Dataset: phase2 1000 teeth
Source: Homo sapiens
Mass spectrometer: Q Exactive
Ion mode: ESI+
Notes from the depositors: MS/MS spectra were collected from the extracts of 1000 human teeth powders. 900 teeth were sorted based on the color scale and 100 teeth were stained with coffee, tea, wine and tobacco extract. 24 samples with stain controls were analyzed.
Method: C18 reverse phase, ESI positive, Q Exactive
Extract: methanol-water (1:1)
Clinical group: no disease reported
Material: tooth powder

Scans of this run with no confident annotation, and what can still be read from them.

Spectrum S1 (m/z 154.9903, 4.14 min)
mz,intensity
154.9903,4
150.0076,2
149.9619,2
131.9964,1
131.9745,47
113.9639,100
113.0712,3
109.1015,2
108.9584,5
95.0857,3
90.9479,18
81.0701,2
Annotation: Reads as inorganic or metal-containing ion.

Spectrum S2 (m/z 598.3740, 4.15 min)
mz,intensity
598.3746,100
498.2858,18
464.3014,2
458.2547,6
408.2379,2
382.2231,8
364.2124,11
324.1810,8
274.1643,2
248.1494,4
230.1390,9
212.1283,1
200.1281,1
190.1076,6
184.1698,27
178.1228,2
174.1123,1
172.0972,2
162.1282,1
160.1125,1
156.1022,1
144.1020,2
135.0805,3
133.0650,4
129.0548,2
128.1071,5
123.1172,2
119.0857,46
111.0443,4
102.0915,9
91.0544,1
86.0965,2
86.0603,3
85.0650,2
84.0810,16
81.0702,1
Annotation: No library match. Ranked ion formulas (unconfirmed): C35H52NO7+ (score 0.72, explains 100%). If C35H52NO7+: fragment formulas: 498.2858 C29H40NO6+, 464.3014 C26H42NO6+, 458.2547 C26H36NO6+, 382.2231 C20H32NO6+, 364.2124 C20H30NO5+, 324.1810 C17H26NO5+, 248.1494 C11H22NO5+, 230.1390 C11H20NO4+, 190.1076 C8H16NO4+, 184.1698 C11H22NO+, 178.1228 C11H16NO+, 172.0972 C8H14NO3+, 144.1020 C7H14NO2+, 135.0805 C9H11O+, 133.0650 C9H9O+, 129.0548 C6H9O3+, 128.1071 C7H14NO+, 123.1172 C9H15+, 119.0857 C9H11+, 111.0443 C6H7O2+, 102.0915 C5H12NO+, 86.0965 C5H12N+, 86.0603 C4H8NO+, 85.0650 C5H9O+, 84.0810 C5H10N+.

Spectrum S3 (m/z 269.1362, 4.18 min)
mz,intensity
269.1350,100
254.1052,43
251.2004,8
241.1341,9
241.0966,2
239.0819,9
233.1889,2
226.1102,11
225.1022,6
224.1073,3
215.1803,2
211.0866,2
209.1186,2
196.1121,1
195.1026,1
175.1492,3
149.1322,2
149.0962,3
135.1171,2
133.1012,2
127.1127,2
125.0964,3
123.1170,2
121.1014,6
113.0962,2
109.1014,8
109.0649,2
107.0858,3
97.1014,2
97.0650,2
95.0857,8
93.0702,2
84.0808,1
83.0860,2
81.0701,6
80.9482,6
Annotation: Best ion formula, uncertain: C12H22NaO5+. The call may need more than this one scan.

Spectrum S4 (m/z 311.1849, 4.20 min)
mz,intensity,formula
311.1850,9,C17H27O5+ precursor
294.2788,1,
293.1749,10,C17H25O4+ (H2O lost)
255.1228,19,C13H19O5+ (C4H8 lost)
237.1124,88,C13H17O4+ (C4H10O lost)
209.1175,100,C12H17O3+
206.1261,2,
191.1069,4,C12H15O2+
181.1226,3,
181.0499,4,C9H9O4+
164.0785,2,
163.0758,2,
153.0549,7,C8H9O3+
111.0442,4,C6H7O2+
86.0966,3,
Annotation: C17H27O5+; most likely C17H26O5 as [M+H]+. No structure assigned.

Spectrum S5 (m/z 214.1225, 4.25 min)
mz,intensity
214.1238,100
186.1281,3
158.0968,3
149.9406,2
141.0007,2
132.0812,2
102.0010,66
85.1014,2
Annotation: The ion is C14H16NO+. This scan alone may not settle the call.

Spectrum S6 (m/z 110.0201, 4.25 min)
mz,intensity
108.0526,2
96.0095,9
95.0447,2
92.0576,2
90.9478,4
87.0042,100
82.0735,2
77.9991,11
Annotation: Likely magnesium adduct ion: MgC2H4N3O+.

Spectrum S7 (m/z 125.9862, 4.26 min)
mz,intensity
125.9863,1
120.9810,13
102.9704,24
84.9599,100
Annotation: Likely calcium adduct ion: CaC3H4NO2+.

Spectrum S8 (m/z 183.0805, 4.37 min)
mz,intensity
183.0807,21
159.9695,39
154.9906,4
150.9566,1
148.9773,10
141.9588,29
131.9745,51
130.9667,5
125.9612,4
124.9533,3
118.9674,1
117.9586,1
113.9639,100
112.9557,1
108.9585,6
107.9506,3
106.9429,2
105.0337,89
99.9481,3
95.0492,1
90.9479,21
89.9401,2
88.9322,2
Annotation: Best ion formula, uncertain: C13H11O+. Much of the strong signal is not assigned to this ion.

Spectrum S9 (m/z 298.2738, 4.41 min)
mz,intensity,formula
280.2635,100,C18H34NO+ (H2O lost)
280.2004,10,
263.2008,34,
262.2526,8,C18H32N+ (2 H2O lost)
250.2528,10,C17H32N+ (CH4O2 lost)
245.1901,9,
234.1936,7,
227.1795,4,
207.1385,3,
197.1175,3,
187.1482,4,
167.1069,3,
166.1312,4,
165.1275,3,
164.1154,3,
153.0911,10,C9H13O2+
149.1332,5,C11H17+
149.0600,3,
135.1167,5,C10H15+
134.0684,25,
133.1012,3,
133.0651,17,
123.1169,3,
121.1014,6,C9H13+
119.0857,3,
115.0757,4,
109.1012,7,C8H13+
107.0857,6,C8H11+
105.0703,2,
97.1014,3,
95.0858,10,C7H11+
93.0699,5,C7H9+
83.0857,5,C6H11+
82.0653,3,
81.0702,9,C6H9+
79.0545,4,
Annotation: C18H36NO2+; most likely C18H35NO2 as [M+H]+. No structure assigned.

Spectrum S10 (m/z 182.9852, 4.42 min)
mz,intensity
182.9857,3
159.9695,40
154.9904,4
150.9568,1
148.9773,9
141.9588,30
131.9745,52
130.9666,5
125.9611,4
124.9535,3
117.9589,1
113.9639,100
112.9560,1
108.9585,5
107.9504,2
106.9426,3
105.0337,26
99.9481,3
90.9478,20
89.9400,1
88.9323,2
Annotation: Likely iron adduct ion: FeC5H7N2O2+.

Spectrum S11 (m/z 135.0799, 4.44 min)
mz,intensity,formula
135.0806,11,C9H11O+ precursor
124.0520,1,
109.0649,5,C7H9O+ (C2H2 lost)
107.0857,100,C8H11+ (CO lost)
105.0701,11,C8H9+ (CH2O lost)
91.0544,11,C7H7+ (C2H4O lost)
79.0545,3,
Annotation: C9H11O+; most likely C9H10O as [M+H]+. No structure assigned.
Chance of each structure for C9H10O [M+H]+: 3,4-Dimethylbenzaldehyde, Cc1ccc(C=O)cc1C, p=0.15; 2,4-Dimethylbenzaldehyde, Cc1ccc(C=O)c(C)c1, p=0.07; 3,5-Dimethylbenzaldehyde, Cc1cc(C)cc(C=O)c1, p=0.04; not listed, p=0.74

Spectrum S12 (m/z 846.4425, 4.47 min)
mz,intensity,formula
415.2119,15,C24H31O6+
281.1381,5,C15H21O5+
147.0653,3,
135.0804,30,C9H11O+
133.0648,2,
129.0546,3,
119.0856,100,C9H11+
111.0441,2,
107.0856,5,C8H11+
91.0542,1,
83.0493,1,
Annotation: [2M+NH4]+ of C24H30O6; a weak lead is Dimethyldibenzylidene sorbitol, Cc1ccc(C2OC3COC(c4ccc(C)c(C)c4)OC3C(C(O)CO)O2)cc1C or something close to it. Another ion of the same compound would help confirm this.

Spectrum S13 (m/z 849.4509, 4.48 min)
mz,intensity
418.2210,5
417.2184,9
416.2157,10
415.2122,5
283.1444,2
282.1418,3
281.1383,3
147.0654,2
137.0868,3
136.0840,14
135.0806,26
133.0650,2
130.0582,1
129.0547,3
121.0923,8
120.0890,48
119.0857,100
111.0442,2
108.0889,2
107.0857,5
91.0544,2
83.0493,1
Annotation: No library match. No confident formula. Fragments with one fitting formula: 119.0857 C9H11+, 107.0857 C8H11+.

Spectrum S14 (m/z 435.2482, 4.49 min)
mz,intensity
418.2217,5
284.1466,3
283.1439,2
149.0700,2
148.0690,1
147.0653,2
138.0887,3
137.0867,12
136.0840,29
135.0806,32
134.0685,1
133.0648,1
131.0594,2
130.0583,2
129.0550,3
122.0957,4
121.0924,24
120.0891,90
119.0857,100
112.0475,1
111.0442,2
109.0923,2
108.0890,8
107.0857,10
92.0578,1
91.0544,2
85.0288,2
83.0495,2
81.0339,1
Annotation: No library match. Ranked ion formulas (unconfirmed): C23H35N2O6+ (score 0.41, explains 70%). Fragments with one fitting formula: 119.0857 C9H11+, 107.0857 C8H11+.

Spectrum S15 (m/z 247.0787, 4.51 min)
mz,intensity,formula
247.0791,93,C14H15O2S+ precursor
155.0164,100,C7H7O2S+ (*S(=O)(=O)c1ccc(C)cc1)
124.0871,7,
119.0606,16,
109.0650,44,C7H9O+
95.0492,4,C6H7O+
91.0544,33,C7H7+ (*c1ccc(C)cc1)
Annotation: [M+H]+ of C14H14O2S, probably 1-methyl-4-(4-methylphenyl)sulfonylbenzene, Cc1ccc(S(=O)(=O)c2ccc(C)cc2)cc1.
Chance of each structure for C14H14O2S [M+H]+: 1-methyl-4-(4-methylphenyl)sulfonylbenzene, Cc1ccc(S(=O)(=O)c2ccc(C)cc2)cc1, p=0.73; not listed, p=0.27

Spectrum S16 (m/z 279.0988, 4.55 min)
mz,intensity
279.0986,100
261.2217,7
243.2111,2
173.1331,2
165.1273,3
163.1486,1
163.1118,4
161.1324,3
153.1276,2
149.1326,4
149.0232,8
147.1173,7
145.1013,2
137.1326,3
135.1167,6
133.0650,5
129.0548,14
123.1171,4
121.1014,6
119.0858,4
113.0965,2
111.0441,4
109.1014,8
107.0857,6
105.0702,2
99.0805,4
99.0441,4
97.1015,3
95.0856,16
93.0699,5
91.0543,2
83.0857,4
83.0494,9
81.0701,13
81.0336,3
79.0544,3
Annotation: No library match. Ranked ion formulas (unconfirmed): C11H20O6P+ (score 0.36, explains 91%); C13H15N2O5+ (score 0.10, explains 95%). Fragments with one fitting formula: 145.1013 C11H13+, 137.1326 C10H17+, 135.1167 C10H15+, 129.0548 C6H9O3+, 123.1171 C9H15+, 121.1014 C9H13+, 119.0858 C9H11+, 113.0965 C7H13O+, 109.1014 C8H13+, 107.0857 C8H11+, 105.0702 C8H9+, 97.1015 C7H13+, 95.0856 C7H11+, 93.0699 C7H9+, 91.0543 C7H7+, 83.0857 C6H11+, 83.0494 C5H7O+, 81.0701 C6H9+, 81.0336 C5H5O+, 79.0544 C6H7+.
